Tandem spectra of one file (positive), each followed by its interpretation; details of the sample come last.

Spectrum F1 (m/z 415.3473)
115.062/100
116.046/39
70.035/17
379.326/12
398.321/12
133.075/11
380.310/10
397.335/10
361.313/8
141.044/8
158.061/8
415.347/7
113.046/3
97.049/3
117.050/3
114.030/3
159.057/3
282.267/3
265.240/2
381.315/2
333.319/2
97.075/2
Losses from the precursor: H2O + NH3 to 380.310, 2 H2O to 379.326. RT = 308 s

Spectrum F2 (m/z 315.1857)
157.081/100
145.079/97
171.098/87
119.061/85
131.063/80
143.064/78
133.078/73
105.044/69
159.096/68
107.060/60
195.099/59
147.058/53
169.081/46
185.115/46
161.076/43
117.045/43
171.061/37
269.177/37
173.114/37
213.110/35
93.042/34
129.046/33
By mass alone: 117.045 C7H5N2+, 107.060 C6H7N2+. RT = 234 s

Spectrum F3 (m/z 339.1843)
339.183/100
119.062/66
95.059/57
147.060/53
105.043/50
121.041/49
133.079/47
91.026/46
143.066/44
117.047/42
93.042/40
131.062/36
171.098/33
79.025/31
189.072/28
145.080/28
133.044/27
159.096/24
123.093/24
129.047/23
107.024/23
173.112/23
Not annotated. RT = 291 s

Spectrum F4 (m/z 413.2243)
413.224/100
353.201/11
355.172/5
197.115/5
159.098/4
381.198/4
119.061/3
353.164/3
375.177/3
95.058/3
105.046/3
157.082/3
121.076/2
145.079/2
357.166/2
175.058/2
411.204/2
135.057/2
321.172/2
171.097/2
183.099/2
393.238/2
Losses from the precursor: CH4O to 381.198. By mass alone: 121.076 C7H9N2+. RT = 290 s

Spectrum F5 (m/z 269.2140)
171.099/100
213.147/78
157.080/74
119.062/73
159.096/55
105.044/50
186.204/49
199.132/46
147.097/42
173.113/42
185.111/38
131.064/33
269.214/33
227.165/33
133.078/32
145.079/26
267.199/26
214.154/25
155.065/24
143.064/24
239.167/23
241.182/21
Losses from the precursor: C2H4 to 241.182. RT = 306 s

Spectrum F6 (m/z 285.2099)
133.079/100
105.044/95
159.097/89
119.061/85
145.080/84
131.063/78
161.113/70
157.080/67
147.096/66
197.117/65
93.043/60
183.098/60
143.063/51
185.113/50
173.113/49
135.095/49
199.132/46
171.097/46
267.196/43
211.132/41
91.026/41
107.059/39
Unassigned. RT = 296 s

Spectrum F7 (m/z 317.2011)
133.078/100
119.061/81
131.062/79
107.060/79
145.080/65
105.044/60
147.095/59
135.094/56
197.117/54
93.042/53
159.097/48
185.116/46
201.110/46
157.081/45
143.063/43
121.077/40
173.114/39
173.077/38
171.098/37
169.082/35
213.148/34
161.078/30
By mass alone: 107.060 C6H7N2+. RT = 319 s

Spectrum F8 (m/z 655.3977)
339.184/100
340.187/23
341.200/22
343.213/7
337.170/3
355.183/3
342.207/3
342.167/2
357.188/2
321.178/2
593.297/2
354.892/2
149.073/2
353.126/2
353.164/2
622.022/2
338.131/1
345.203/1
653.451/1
Tentative composition C40H56NaO6+. Some main peaks are unassigned, so the spectrum may be mixed. RT = 251 s

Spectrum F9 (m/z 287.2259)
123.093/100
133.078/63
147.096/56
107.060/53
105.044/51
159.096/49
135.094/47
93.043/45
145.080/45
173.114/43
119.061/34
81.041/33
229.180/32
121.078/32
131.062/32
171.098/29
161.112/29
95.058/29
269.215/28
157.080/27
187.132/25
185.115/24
Losses from the precursor: H2O to 269.215. RT = 305 s

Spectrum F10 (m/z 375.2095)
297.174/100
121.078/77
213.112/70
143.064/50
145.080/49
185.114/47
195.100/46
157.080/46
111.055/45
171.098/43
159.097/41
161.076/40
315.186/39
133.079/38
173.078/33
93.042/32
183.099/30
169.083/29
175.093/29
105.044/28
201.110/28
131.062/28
By mass alone: 111.055 C5H7N2O+, 105.044 C6H5N2+. RT = 248 s

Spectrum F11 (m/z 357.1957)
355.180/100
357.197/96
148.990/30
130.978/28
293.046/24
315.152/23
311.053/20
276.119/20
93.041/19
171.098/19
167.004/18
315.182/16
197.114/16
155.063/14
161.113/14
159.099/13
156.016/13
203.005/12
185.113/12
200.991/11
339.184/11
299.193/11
Losses from the precursor: H2O to 339.184. RT = 261 s

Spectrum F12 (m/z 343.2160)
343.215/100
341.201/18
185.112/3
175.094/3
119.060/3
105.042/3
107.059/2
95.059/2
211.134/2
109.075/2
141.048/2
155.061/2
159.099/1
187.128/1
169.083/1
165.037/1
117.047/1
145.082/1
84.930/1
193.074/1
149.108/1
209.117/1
By mass alone: 155.061 C10H7N2+, 149.108 C9H13N2+, 119.060 C7H7N2+. RT = 291 s

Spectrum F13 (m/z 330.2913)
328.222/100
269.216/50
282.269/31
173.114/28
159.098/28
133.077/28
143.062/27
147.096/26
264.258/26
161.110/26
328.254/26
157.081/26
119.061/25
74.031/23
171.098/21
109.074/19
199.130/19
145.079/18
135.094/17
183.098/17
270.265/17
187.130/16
By mass alone: 119.061 C7H7N2+. RT = 312 s

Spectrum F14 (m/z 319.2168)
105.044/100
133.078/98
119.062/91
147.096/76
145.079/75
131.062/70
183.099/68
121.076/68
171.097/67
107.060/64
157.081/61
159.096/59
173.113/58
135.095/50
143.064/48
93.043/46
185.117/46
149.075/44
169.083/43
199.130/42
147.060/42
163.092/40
By mass alone: 121.076 C7H9N2+, 107.060 C6H7N2+, 105.044 C6H5N2+. RT = 294 s

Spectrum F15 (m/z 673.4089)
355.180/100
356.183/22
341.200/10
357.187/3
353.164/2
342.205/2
Tentative composition C40H58NaO7+. Another ion of the same compound would help confirm this. Some main peaks are unassigned, so the spectrum may be mixed. RT = 285 s

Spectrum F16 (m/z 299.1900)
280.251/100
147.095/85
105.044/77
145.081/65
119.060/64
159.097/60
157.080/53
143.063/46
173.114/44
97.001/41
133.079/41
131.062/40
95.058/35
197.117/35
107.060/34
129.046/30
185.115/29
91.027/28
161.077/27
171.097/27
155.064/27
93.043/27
By mass alone: 107.060 C6H7N2+. RT = 280 s

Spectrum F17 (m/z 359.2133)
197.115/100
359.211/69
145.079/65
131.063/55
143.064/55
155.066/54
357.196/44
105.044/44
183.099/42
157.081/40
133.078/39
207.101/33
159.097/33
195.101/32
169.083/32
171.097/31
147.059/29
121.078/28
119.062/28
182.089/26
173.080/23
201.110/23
No confident match or formula. RT = 238 s

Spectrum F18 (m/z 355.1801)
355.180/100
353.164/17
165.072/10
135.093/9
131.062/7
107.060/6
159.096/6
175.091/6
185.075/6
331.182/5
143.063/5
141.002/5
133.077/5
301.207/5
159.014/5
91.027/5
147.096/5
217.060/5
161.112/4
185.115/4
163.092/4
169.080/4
By mass alone: 133.077 C8H9N2+, 107.060 C6H7N2+. RT = 282 s

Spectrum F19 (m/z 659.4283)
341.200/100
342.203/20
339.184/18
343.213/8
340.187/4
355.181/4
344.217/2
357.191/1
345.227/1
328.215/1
Tentative composition C40H60NaO6+. Another ion of the same compound would help confirm this. Some main peaks are unassigned, so the spectrum may be mixed. RT = 288 s

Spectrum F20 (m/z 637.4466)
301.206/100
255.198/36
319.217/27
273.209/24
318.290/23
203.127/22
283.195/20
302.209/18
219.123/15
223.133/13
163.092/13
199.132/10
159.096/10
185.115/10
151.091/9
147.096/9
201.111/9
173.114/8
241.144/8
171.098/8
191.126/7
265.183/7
Tentative composition C40H61O6+. Some main peaks are unassigned, so the spectrum may be mixed. RT = 284 s

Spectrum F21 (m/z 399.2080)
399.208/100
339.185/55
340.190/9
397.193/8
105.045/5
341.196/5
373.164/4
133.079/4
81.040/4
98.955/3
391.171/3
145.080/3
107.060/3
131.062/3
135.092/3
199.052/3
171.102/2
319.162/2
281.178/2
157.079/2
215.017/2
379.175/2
Formula candidates: C26H27N2O2+, score 0.17. Losses from the precursor: C2H4O2 to 339.185. By mass alone: 105.045 C6H5N2+. RT = 278 s

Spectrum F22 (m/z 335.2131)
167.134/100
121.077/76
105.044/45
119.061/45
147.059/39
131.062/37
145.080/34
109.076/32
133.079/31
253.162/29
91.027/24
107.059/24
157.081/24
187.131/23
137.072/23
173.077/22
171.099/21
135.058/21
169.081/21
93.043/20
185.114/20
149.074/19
By mass alone: 109.076 C6H9N2+, 105.044 C6H5N2+. RT = 256 s

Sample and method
Sample origin: Sarcophyton glaucum
Acquired on: maXis
Latitude and longitude as deposited: 7.18 N, 134.36 E
Extract: dichloromethane-methanol (1:1)
Material: soft coral tissue, dried
Method: C18 reverse phase, ESI positive, maXis
Genotype: clade F
Project: Sarcophyton coral samples from Palau
Tags: coral
